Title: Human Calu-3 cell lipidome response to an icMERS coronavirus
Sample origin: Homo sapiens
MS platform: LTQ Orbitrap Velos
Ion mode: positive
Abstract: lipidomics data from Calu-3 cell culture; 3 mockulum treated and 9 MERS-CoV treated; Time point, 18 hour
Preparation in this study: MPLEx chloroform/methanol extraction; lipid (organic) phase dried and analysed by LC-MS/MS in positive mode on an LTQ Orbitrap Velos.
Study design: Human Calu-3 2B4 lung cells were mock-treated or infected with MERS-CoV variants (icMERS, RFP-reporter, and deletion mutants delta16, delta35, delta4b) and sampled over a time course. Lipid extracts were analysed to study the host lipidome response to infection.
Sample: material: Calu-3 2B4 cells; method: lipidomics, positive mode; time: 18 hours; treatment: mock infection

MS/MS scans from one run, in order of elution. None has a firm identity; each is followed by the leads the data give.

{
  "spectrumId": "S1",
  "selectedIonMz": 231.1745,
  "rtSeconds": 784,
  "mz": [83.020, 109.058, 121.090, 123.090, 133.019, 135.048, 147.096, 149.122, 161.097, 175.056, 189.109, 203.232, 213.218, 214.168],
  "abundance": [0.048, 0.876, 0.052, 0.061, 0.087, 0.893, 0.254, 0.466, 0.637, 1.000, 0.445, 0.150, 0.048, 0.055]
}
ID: Composition C16H23O+; not identified further. A better scan would help confirm this. Some main peaks are unassigned, so the spectrum may be mixed.

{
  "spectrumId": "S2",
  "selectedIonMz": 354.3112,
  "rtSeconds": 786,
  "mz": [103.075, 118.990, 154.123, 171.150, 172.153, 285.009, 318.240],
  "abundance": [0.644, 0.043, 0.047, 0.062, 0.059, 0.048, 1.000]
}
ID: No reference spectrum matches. No formula scored well. By mass alone: 171.150 C9H19N2O+, 103.075 C5H11O2+.

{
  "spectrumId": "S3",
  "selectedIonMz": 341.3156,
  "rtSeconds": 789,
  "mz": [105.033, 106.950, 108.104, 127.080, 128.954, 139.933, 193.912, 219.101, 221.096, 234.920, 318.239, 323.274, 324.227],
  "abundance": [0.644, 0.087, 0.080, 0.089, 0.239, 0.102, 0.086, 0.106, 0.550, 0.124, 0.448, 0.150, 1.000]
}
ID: Ion formula probably C20H41N2O2+. A better scan would help confirm this.

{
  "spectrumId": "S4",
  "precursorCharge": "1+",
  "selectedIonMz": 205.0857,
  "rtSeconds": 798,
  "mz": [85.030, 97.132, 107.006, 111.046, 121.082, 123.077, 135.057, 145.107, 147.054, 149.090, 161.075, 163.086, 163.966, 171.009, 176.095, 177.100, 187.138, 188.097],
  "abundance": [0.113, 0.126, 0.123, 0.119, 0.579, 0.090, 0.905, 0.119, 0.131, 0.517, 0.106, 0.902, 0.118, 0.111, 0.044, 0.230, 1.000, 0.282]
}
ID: Composition C12H13O3+; not identified further. A better scan would help confirm this. Some main peaks are unassigned, so the spectrum may be mixed.

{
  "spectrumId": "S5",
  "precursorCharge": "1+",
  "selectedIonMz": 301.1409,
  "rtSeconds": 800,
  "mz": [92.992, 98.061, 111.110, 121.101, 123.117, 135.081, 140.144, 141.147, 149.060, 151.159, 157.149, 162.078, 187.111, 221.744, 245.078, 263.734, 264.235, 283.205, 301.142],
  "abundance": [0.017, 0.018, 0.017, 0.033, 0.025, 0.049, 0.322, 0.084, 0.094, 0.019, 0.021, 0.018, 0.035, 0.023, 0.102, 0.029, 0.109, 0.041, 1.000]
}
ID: Ion formula probably C16H22NaO4+.

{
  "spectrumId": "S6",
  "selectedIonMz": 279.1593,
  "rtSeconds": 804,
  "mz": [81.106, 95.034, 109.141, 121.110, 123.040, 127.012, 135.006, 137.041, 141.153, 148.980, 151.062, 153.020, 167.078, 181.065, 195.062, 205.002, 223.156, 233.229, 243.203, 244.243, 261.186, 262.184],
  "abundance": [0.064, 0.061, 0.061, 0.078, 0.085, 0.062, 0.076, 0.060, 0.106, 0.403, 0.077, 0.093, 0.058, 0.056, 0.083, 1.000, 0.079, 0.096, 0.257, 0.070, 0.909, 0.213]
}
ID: Composition C16H23O4+; not identified further. A better scan would help confirm this. Some main peaks are unassigned, so the spectrum may be mixed.

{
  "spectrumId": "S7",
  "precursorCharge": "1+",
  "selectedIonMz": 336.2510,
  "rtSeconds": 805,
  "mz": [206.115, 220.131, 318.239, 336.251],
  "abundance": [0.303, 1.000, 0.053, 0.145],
  "annotation": ["C10H17NNaO2+ (loss of C8H18O)", "C11H19NNaO2+ (loss of C7H16O)", "", "precursor"]
}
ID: Ion formula probably C18H35NNaO3+. Another ion of the same compound would help confirm this.

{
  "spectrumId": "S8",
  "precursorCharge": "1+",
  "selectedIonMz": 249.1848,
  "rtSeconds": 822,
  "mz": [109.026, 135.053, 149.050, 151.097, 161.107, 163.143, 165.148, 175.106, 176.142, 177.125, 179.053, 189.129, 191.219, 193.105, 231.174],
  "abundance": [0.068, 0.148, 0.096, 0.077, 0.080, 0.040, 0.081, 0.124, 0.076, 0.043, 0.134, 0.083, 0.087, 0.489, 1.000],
  "annotation": ["", "", "", "", "", "", "", "", "", "", "", "", "", "", "C16H23O+ (loss of H2O)"]
}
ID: Likely formula C16H24O2 ([M+H]+, ion C16H25O2+).
Ranked candidates for C16H24O2 [M+H]+: 0.39 2,4,6-tri(propan-2-yl)benzoic acid, CC(C)c1cc(C(C)C)c(C(=O)O)c(C(C)C)c1; 0.61 none of these

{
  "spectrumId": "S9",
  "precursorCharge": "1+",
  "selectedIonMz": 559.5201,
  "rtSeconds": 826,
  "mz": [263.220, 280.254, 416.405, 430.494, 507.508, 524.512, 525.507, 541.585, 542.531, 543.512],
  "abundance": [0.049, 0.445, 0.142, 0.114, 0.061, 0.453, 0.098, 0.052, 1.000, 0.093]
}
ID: Ion formula probably C36H67N2O2+. A better scan would help confirm this. Some main peaks are unassigned, so the spectrum may be mixed.

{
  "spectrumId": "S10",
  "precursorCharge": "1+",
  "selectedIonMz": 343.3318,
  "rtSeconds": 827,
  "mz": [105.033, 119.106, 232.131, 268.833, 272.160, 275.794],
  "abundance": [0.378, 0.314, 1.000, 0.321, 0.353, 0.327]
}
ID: Ion formula probably C20H43N2O2+. A better scan would help confirm this. Some main peaks are unassigned, so the spectrum may be mixed.

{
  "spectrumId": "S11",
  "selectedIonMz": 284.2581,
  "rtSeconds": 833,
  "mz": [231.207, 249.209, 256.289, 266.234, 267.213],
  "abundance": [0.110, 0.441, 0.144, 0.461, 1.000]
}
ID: Composition C17H34NO2+; not identified further. A better scan would help confirm this. Some main peaks are unassigned, so the spectrum may be mixed.

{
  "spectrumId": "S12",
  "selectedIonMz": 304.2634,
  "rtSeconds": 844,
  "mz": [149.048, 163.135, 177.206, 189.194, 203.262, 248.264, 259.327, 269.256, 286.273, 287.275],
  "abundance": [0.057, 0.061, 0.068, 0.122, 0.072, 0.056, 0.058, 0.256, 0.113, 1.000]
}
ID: Ion formula probably C20H34NO+. Some main peaks are unassigned, so the spectrum may be mixed.

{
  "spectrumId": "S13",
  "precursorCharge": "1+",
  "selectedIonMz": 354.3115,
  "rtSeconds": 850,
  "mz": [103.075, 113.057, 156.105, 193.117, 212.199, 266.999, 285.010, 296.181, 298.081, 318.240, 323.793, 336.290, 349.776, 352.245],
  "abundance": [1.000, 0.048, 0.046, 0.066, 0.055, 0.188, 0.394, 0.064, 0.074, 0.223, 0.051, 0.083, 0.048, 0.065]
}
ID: Likely siloxane background ion.

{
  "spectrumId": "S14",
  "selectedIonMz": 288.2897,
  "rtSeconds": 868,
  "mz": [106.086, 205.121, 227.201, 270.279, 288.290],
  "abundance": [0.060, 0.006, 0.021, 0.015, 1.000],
  "annotation": ["C4H12NO2+ (loss of C13H26)", "", "", "C17H36NO+ (loss of H2O)", "precursor"]
}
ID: Composition C17H38NO2+; not identified further.
Ranked candidates for C17H34O2 [M+NH4]+: 0.30 Methyl hexadecanoate, CCCCCCCCCCCCCCCC(=O)OC; 0.09 FA 17:0, CCCCCCCCCCCCCCCCC(=O)O; 0.61 none of these

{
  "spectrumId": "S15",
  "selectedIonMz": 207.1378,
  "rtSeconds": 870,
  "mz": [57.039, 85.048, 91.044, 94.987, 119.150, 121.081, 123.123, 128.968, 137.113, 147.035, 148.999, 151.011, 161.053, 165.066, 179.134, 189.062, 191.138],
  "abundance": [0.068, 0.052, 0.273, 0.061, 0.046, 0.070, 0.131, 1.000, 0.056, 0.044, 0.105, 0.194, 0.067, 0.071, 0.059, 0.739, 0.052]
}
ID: Composition C13H19O2+; not identified further. A better scan would help confirm this. Some main peaks are unassigned, so the spectrum may be mixed.

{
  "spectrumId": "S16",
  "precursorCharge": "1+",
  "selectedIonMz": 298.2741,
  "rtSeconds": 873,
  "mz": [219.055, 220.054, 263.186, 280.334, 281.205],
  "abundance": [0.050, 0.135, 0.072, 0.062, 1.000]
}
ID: Composition C18H36NO2+; not identified further. Some main peaks are unassigned, so the spectrum may be mixed.

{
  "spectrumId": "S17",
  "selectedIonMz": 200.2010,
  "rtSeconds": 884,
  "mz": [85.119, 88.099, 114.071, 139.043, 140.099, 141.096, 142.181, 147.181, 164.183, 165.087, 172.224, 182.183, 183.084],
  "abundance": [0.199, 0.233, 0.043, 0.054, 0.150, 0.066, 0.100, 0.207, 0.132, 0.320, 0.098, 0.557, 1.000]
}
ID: Ion formula probably C12H26NO+. Some main peaks are unassigned, so the spectrum may be mixed.

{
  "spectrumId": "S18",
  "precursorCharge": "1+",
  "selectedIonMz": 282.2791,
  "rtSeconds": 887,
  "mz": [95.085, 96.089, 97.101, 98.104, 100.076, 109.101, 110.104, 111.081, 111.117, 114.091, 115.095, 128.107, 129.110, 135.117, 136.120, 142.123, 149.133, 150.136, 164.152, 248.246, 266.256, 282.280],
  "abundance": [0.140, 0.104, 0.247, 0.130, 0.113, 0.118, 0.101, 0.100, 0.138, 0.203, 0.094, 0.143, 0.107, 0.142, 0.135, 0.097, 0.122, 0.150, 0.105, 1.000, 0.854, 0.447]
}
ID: Composition C18H36NO+; not identified further. Some main peaks are unassigned, so the spectrum may be mixed.

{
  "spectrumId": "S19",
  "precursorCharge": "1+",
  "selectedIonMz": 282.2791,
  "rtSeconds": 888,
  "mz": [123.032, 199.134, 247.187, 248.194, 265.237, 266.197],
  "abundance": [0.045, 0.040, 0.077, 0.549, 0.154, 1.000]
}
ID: Ion formula probably C18H36NO+. Some main peaks are unassigned, so the spectrum may be mixed.

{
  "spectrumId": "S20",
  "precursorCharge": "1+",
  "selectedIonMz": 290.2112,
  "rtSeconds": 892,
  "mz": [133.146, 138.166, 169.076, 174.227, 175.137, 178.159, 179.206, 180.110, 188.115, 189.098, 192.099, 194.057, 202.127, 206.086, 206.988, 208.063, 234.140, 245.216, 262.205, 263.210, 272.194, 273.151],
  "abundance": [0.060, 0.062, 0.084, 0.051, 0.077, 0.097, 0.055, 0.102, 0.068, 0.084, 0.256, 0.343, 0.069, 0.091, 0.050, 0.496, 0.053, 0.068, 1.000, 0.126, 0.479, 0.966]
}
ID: Ion formula probably C18H28NO2+. Some main peaks are unassigned, so the spectrum may be mixed.

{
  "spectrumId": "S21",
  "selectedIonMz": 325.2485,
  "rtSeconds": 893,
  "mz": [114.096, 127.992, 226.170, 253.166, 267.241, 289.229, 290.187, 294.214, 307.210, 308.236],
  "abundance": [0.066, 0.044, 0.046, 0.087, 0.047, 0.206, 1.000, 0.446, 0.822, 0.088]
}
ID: Ion formula probably C18H33N2O3+. Another ion of the same compound would help confirm this. Some main peaks are unassigned, so the spectrum may be mixed.

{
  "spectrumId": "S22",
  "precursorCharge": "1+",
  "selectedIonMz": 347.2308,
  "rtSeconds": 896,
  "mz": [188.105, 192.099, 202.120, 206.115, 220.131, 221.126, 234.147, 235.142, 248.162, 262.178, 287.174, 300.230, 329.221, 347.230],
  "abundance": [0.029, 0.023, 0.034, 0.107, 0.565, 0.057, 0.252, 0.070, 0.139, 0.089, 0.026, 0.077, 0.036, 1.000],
  "annotation": ["C10H15NNaO+ (loss of C8H17NO2)", "C9H15NNaO2+ (loss of C9H17NO)", "C11H17NNaO+ (loss of C7H15NO2)", "C10H17NNaO2+ (loss of C8H15NO)", "C11H19NNaO2+ (loss of C7H13NO)", "C10H18N2NaO2+ (loss of C8H14O)", "C12H21NNaO2+ (loss of C6H11NO)", "C11H20N2NaO2+ (loss of C7H12O)", "C13H23NNaO2+ (loss of C5H9NO)", "C14H25NNaO2+ (loss of C4H7NO)", "C15H24N2NaO2+ (loss of C3H8O)", "", "C18H30N2NaO2+ (loss of H2O)", "precursor"]
}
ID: Ion formula probably C18H32N2NaO3+.
